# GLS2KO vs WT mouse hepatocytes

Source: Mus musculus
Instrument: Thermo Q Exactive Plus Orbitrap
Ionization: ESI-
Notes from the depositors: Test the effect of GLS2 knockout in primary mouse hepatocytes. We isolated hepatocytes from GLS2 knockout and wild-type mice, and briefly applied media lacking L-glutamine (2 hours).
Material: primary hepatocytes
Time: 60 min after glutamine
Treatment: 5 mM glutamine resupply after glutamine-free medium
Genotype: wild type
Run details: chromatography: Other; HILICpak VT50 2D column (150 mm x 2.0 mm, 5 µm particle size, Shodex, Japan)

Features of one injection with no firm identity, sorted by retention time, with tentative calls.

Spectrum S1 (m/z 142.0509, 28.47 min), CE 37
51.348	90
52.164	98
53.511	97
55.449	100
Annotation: Ion formula C6H8NO3-; adduct and structure open. Another ion of the same compound would help confirm this. Some main peaks are unassigned, so the spectrum may be mixed.

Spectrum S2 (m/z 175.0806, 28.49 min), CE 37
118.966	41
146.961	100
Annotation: Reads as inorganic or metal-containing ion. Confidence 0.80. The spectrum may be mixed.

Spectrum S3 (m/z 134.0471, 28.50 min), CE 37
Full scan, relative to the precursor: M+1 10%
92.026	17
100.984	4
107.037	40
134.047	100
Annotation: [M-H]- of C5H5N5; best candidate, uncertain: Adenine, Nc1nc[nH]c2ncnc1-2. Confidence 0.60.
Annotated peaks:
  134.047 = C5H4N5- (precursor)
  107.037 = C4H3N4-
  92.026 = C4H2N3-
Candidates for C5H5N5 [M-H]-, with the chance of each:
  Adenine, Nc1nc[nH]c2ncnc1-2, p=60%
  1H-Pyrazolo[3,4-d]pyrimidin-4-amine, Nc1ncnc2[nH]ncc12, p=11%
  not listed, p=29%

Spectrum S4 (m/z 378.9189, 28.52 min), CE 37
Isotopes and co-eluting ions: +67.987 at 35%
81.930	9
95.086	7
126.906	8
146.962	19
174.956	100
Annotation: Reads as inorganic or metal-containing ion. A better scan would help confirm this. Confidence 0.78.

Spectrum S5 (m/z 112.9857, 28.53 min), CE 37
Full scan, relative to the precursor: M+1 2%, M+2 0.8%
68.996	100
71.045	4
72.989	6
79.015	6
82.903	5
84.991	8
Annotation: [M-H]- of C2HF3O2; a weak lead is Trifluoroacetic acid, O=C(O)C(F)(F)F or something close to it. Confidence 0.51.
Annotated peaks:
  84.991 = CF3O-
  68.996 = CF3-
Candidates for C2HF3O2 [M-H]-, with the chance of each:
  Trifluoroacetic acid, O=C(O)C(F)(F)F, p=48%
  not listed, p=52%

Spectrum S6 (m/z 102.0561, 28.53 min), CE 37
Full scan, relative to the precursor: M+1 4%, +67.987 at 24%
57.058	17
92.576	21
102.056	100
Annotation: Ion formula probably C4H8NO2-. May be an in-source fragment.

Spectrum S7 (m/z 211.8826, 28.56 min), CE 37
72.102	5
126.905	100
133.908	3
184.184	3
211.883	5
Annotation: Reads as inorganic or metal-containing ion. Confidence 0.65.

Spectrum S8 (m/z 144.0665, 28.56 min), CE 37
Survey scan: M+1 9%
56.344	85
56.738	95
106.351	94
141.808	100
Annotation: Ion formula C6H10NO3-; adduct and structure open. A better scan would help confirm this. Some main peaks are unassigned, so the spectrum may be mixed.

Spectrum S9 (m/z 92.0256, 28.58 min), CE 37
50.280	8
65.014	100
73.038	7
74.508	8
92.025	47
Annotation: Likely formula C4H3N3 ([M-H]-, ion C4H2N3-). Class: Organonitrogen compounds. A better scan would help confirm this. Confidence 0.93.
Annotated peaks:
  92.025 = C4H2N3- (precursor)
  65.014 = C3HN2-
Candidates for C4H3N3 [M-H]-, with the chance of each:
  2-(aminomethylidene)propanedinitrile, N#CC(C#N)=CN, p=43%
  2-aminobut-2-enedinitrile, N#CC=C(N)C#N, p=4%
  1H-pyrazole-4-carbonitrile, N#Cc1cn[nH]c1, p=3%
  not listed, p=50%

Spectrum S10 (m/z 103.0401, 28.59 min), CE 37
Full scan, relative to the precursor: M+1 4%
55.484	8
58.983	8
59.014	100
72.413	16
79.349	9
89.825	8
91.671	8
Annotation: Ion formula C4H7O3-; adduct and structure open. A better scan would help confirm this. Confidence 0.98.
Annotated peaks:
  59.014 = C2H3O2-

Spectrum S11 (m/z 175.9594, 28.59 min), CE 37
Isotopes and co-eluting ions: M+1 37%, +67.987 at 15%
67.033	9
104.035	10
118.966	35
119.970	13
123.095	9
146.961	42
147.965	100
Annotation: Reads as inorganic or metal-containing ion. Confidence 0.80.

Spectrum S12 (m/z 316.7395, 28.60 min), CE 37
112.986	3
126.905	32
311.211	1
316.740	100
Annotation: Reads as inorganic or metal-containing ion. A better scan would help confirm this. Confidence 0.78.

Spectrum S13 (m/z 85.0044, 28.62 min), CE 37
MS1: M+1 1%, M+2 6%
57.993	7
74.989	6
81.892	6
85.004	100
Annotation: Likely formula C2H2N2O2 ([M-H]-, ion C2HN2O2-).

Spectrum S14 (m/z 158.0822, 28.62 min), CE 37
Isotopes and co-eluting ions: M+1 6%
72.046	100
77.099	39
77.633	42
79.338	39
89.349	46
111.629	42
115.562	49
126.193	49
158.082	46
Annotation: Ion formula C7H12NO3-; adduct and structure open. A better scan would help confirm this. Some main peaks are unassigned, so the spectrum may be mixed.

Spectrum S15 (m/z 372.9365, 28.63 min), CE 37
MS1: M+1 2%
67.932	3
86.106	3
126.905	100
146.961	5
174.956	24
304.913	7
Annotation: Reads as inorganic or metal-containing ion. Confidence 0.80.
